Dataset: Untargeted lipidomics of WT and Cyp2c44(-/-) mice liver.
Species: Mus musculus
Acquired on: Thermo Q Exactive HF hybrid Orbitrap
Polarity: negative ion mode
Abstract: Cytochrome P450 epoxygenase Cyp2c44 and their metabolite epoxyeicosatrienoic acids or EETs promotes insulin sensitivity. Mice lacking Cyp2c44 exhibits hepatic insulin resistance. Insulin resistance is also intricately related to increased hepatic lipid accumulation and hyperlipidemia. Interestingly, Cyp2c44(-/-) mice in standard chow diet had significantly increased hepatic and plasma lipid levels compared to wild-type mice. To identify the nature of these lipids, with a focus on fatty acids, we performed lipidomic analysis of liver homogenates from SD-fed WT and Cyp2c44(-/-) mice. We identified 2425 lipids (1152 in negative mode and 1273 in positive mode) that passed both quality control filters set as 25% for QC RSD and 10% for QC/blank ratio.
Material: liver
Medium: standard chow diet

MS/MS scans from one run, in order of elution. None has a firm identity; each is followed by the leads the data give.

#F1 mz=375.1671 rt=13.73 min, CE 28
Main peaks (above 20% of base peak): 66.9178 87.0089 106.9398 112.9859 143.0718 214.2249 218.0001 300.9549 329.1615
Best ion formula, uncertain: C17H27O9-. A better scan would help confirm this. The spectrum may be mixed.

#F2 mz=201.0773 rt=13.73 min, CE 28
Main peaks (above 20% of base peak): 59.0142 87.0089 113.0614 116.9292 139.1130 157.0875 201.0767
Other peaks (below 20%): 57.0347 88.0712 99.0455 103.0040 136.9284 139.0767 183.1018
Best ion formula, uncertain: C9H13O5-. A better scan would help confirm this. Confidence 0.83. The spectrum may be mixed.
Peak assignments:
  m/z 201.0767 C9H13O5- (precursor)
  m/z 157.0875 C8H13O3- (CO2 lost)
  m/z 139.0767 C8H11O2- (CH2O3 lost)
  m/z 113.0614 C6H9O2- (C3H4O3 lost)
  m/z 103.0040 C3H3O4- (C6H10O lost)
  m/z 99.0455 C5H7O2- (C4H6O3 lost)
  m/z 87.0089 C3H3O3- (C6H10O2 lost)
  m/z 59.0142 C2H3O2- (C7H10O3 lost)
  m/z 57.0347 C3H5O- (C6H8O4 lost)

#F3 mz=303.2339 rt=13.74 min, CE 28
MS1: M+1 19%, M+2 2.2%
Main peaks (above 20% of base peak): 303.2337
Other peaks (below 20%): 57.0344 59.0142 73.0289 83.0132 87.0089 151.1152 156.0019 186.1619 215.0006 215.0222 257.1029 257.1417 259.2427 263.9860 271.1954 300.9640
Best ion formula, uncertain: C20H31O2-.
